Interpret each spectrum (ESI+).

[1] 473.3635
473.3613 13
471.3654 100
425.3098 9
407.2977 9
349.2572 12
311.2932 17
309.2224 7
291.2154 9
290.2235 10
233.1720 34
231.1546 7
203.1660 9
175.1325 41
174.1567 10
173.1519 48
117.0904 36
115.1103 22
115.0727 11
Best ion formula, uncertain: C30H49O4+. A better scan would help confirm this. RT 8.1 min.
Chance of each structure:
- 0.09 Cycloastragenol, CC(C)(O)C1CCC(C)(C2C(O)CC3(C)C4CC(O)C5C(C)(C)C(O)CCC56CC46CCC23C)O1 as [M+H-H2O]+
- 0.03 Argentatine A, CC(C)(O)C1CCC(C)(C2C(O)CC3(C)C4CCC5C(C)(C)C(=O)CCC56CC46CCC23C)O1 as [M+H]+
- 0.03 Incanilin, CC(C)(O)C1CCC(C)(C2C(O)CC3(C)C4=C(CCC23C)C2(C)CCC(=O)C(C)(C)C2CC4)O1 as [M+H]+
- 0.85 not listed
Fragment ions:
- m/z 473.3613 precursor
- m/z 311.2932 C20H39O2+
- m/z 233.1720 C12H25O4+
- m/z 175.1325 C9H19O3+
- m/z 173.1519 C10H21O2+
- m/z 117.0904 C6H13O2+
- m/z 115.1103 C7H15O+

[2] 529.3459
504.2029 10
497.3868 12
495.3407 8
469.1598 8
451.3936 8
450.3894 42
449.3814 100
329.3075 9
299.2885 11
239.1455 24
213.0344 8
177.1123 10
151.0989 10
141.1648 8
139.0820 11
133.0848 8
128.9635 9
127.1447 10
Likely formula C25H52O9S ([M+H]+, ion C25H53O9S+). RT 8.1 min.
Chance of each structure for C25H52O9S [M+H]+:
- 0.46 CCCCCCCCCCCCCCCOCCOCCOCCOCCOCCOS(=O)(=O)O
- 0.54 not listed
Fragment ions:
- m/z 449.3814 C25H53O6+
- m/z 177.1123 C8H17O4+
- m/z 141.1648 C10H21+
- m/z 133.0848 C6H13O3+
- m/z 128.9635 C4HO3S+

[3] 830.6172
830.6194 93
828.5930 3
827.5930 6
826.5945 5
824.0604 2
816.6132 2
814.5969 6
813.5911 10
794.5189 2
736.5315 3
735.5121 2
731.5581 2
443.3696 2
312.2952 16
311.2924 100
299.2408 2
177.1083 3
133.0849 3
[M+NH4]+ of C42H84O14; a weak lead is CCCCCCCCCCCCCCCCCC(=O)OCCOCCOCCOCCOCCOCCOCCOCCOCCOCCOCCOCCO or something close to it. A better scan would help confirm this. RT 8.1 min.
Chance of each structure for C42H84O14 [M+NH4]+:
- 0.64 CCCCCCCCCCCCCCCCCC(=O)OCCOCCOCCOCCOCCOCCOCCOCCOCCOCCOCCOCCO
- 0.36 not listed
Fragment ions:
- m/z 830.6194 precursor
- m/z 813.5911 C42H85O14+
- m/z 311.2924 C20H39O2+

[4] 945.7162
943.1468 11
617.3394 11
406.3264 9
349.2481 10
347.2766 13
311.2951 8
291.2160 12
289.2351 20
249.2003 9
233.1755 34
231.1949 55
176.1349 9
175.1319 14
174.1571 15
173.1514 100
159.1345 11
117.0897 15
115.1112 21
Best ion formula, uncertain: C49H101O16+. RT 8.1 min.
Chance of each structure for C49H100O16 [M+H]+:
- 0.11 CCCCOC(C)COC(C)COC(C)COC(C)COC(C)COC(C)COC(C)COC(C)COC(C)COC(C)COC(C)COC(C)COC(C)COC(C)COC(C)CO
- 0.07 CCCCOCC(C)OCC(C)OCC(C)OCC(C)OCC(C)OCC(C)OCC(C)OCC(C)OCC(C)OCC(C)OCC(C)OCC(C)OCC(C)OCC(C)OCC(C)O (in silico)
- 0.06 CC(C)COC(C)COC(C)COC(C)COC(C)COC(C)COC(C)COC(C)COC(C)COC(C)COC(C)COC(C)COC(C)COC(C)COC(C)COC(C)CO
- 0.76 not listed
Fragment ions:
- m/z 349.2481 C25H33O+
- m/z 347.2766 C19H39O5+
- m/z 311.2951 C20H39O2+
- m/z 291.2160 C15H31O5+
- m/z 289.2351 C16H33O4+
- m/z 233.1755 C12H25O4+
- m/z 231.1949 C13H27O3+
- m/z 175.1319 C9H19O3+
- m/z 173.1514 C10H21O2+
- m/z 117.0897 C6H13O2+
- m/z 115.1112 C7H15O+

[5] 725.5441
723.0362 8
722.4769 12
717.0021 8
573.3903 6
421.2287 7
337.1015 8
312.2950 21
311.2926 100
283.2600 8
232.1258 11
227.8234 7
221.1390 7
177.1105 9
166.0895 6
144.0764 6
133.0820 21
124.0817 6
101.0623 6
Best ion formula, uncertain: C38H77O12+. RT 8.1 min.
Chance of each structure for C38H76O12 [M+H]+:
- 0.21 CCCCCCCCCCCCCCCCCC(=O)OCCOCCOCCOCCOCCOCCOCCOCCOCCOCCO
- 0.79 not listed
Fragment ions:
- m/z 311.2926 C20H39O2+
- m/z 283.2600 C18H35O2+
- m/z 221.1390 C10H21O5+
- m/z 177.1105 C8H17O4+

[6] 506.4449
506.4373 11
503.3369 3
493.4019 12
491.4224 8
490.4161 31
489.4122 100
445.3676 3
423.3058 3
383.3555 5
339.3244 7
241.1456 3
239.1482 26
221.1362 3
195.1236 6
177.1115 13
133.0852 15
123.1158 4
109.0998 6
[M+NH4]+ of C28H56O6; a weak lead is CCCCCCCCC=CCCCCCCCCOCCOCCOCCOCCOCCO or something close to it. RT 8.1 min.
Chance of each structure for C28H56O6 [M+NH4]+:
- 0.57 CCCCCCCCC=CCCCCCCCCOCCOCCOCCOCCOCCO
- 0.43 not listed
Fragment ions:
- m/z 506.4373 precursor
- m/z 489.4122 C28H57O6+
- m/z 239.1482 C10H23O6+
- m/z 109.0998 C8H13+

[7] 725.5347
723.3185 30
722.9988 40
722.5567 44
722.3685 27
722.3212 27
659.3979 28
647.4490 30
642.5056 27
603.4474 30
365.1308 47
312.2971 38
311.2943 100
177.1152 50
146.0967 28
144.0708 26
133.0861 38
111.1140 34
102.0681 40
Best ion formula, uncertain: C38H77O12+. A better scan would help confirm this. RT 8.2 min.

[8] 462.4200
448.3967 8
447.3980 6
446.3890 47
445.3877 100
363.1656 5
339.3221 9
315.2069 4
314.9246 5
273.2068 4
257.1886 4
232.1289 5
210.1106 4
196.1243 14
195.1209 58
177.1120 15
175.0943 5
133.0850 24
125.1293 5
[M+NH4]+ of C26H52O5; a weak lead is 2-[2-[2-(2-octadec-9-enoxyethoxy)ethoxy]ethoxy]ethanol, CCCCCCCCC=CCCCCCCCCOCCOCCOCCOCCO or something close to it. Likely class: Organooxygen compounds. RT 8.2 min.
Chance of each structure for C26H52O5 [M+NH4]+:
- 0.64 2-[2-[2-(2-octadec-9-enoxyethoxy)ethoxy]ethoxy]ethanol, CCCCCCCCC=CCCCCCCCCOCCOCCOCCOCCO
- 0.36 not listed
Fragment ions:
- m/z 448.3967 C25H54NO5+
- m/z 445.3877 C26H53O5+
- m/z 195.1209 C8H19O5+
- m/z 175.0943 C8H15O4+

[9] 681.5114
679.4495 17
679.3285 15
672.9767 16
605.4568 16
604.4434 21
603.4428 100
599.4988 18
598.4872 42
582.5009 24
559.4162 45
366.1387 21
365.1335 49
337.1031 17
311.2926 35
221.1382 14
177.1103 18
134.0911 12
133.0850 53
Best ion formula, uncertain: C36H73O11+. This ion alone may not settle the call. RT 8.2 min.

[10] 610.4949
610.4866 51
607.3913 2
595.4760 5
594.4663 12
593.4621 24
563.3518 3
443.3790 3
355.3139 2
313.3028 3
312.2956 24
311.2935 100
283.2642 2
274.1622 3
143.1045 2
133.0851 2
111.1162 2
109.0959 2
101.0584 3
[M+NH4]+ of C32H64O9; a weak lead is CCCCCCCCCCCCCCCCCC(=O)OCCOCCOCCOCCOCCOCCOCCO or something close to it. RT 8.2 min.
Chance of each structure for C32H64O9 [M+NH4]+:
- 0.55 CCCCCCCCCCCCCCCCCC(=O)OCCOCCOCCOCCOCCOCCOCCO
- 0.45 not listed
Fragment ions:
- m/z 610.4866 precursor
- m/z 593.4621 C32H65O9+
- m/z 311.2935 C20H39O2+

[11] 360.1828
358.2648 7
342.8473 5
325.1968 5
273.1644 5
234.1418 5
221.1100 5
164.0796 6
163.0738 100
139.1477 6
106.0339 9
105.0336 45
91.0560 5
[M+NH4]+ of C20H22O5; probably Di(propylene glycol) dibenzoate, CC(COCC(C)OC(=O)c1ccccc1)OC(=O)c1ccccc1 or a near isomer. Likely class: Benzene and substituted derivatives. RT 8.6 min.
Chance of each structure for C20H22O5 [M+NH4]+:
- 0.34 Di(propylene glycol) dibenzoate, CC(COCC(C)OC(=O)c1ccccc1)OC(=O)c1ccccc1
- 0.14 2-(2-benzoyloxypropoxy)propyl benzoate, CC(COC(=O)c1ccccc1)OCC(C)OC(=O)c1ccccc1
- 0.06 2-(1-benzoyloxypropan-2-yloxy)propyl benzoate, CC(COC(=O)c1ccccc1)OC(C)COC(=O)c1ccccc1
- 0.04 3-(3-benzoyloxypropoxy)propyl benzoate, O=C(OCCCOCCCOC(=O)c1ccccc1)c1ccccc1
- 0.42 not listed
Fragment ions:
- m/z 163.0738 C10H11O2+
- m/z 139.1477 C10H19+
- m/z 105.0336 C7H5O+

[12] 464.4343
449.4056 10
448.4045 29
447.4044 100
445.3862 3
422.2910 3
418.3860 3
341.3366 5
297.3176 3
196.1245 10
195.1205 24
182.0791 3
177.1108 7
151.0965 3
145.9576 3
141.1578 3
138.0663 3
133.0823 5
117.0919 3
[M+NH4]+ of C26H54O5; a weak lead is 2-[2-[2-(2-octadecoxyethoxy)ethoxy]ethoxy]ethanol, CCCCCCCCCCCCCCCCCCOCCOCCOCCOCCO or something close to it. RT 8.6 min.
Chance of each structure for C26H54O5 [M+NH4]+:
- 0.54 2-[2-[2-(2-octadecoxyethoxy)ethoxy]ethoxy]ethanol, CCCCCCCCCCCCCCCCCCOCCOCCOCCOCCO
- 0.46 not listed
Fragment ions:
- m/z 447.4044 C26H55O5+
- m/z 195.1205 C8H19O5+

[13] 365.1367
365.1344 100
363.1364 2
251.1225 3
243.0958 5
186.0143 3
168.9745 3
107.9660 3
Best ion formula, uncertain: C20H22NaO5+. A better scan would help confirm this. RT 8.8 min.

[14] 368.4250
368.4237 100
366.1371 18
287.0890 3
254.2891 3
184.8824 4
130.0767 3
Best ion formula, uncertain: C25H54N+. RT 8.8 min.

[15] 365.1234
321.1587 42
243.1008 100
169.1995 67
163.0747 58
Best ion formula, uncertain: C16H22NaO8+. This ion alone may not settle the call. RT 9.1 min.
Fragment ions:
- m/z 243.1008 C15H15O3+
- m/z 163.0747 C10H11O2+

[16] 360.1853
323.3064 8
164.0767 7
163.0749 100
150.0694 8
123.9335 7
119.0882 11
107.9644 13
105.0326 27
[M+NH4]+ of C20H22O5; probably Di(propylene glycol) dibenzoate, CC(COCC(C)OC(=O)c1ccccc1)OC(=O)c1ccccc1 or a near isomer. Likely class: Benzene and substituted derivatives. RT 9.2 min.
Chance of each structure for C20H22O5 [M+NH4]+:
- 0.33 Di(propylene glycol) dibenzoate, CC(COCC(C)OC(=O)c1ccccc1)OC(=O)c1ccccc1
- 0.14 2-(2-benzoyloxypropoxy)propyl benzoate, CC(COC(=O)c1ccccc1)OCC(C)OC(=O)c1ccccc1
- 0.06 2-(1-benzoyloxypropan-2-yloxy)propyl benzoate, CC(COC(=O)c1ccccc1)OC(C)COC(=O)c1ccccc1
- 0.04 3-(3-benzoyloxypropoxy)propyl benzoate, O=C(OCCCOCCCOC(=O)c1ccccc1)c1ccccc1
- 0.43 not listed
Fragment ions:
- m/z 163.0749 C10H11O2+
- m/z 105.0326 C7H5O+

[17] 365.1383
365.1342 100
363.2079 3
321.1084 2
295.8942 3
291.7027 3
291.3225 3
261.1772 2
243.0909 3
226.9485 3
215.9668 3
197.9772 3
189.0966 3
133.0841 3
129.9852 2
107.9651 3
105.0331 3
Best ion formula, uncertain: C20H22NaO5+. A better scan would help confirm this. RT 9.4 min.

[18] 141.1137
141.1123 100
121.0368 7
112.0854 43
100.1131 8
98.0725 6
Tentatively Methenamine, C1N2CN3CN1CN(C2)C3 (C6H12N4, [M+H]+). RT 9.6 min.
Chance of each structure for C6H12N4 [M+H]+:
- 0.59 Methenamine, C1N2CN3CN1CN(C2)C3
- 0.07 1,3,5-triazatricyclo[3.3.1.03,7]nonan-7-amine, NC12CN3CN(CN1C3)C2
- 0.04 1,3,5,7-tetrazatricyclo[5.1.1.13,5]decane, C1N2CN1CN1CN(C1)C2
- 0.30 not listed
Fragment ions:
- m/z 141.1123 precursor
- m/z 112.0854 C5H10N3+
- m/z 98.0725 C4H8N3+

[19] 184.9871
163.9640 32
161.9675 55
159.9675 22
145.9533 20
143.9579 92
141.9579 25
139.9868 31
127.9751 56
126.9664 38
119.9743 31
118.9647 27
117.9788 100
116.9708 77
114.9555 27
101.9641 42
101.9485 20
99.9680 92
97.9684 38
Reads as inorganic or metal-containing ion. A better scan would help confirm this. RT 9.9 min.

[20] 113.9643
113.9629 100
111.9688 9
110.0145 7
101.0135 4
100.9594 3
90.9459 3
Reads as inorganic or metal-containing ion. A better scan would help confirm this. RT 9.9 min.

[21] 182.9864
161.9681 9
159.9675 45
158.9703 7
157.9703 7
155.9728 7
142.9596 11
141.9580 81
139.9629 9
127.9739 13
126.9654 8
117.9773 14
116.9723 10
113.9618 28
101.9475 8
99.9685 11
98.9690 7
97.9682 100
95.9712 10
Reads as inorganic or metal-containing ion. RT 9.9 min.

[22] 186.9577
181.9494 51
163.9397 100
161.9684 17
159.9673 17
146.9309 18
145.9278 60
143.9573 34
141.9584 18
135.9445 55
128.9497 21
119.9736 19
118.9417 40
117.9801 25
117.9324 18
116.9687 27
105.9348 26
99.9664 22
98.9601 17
Reads as inorganic or metal-containing ion. A better scan would help confirm this. RT 10.0 min.

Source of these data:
Sample origin: Homo sapiens
Mass spectrometer: maXis
Study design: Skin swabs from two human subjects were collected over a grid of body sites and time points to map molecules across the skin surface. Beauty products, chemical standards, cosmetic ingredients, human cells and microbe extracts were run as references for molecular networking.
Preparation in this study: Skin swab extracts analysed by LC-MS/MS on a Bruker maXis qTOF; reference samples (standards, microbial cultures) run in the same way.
Material: skin swab
Study: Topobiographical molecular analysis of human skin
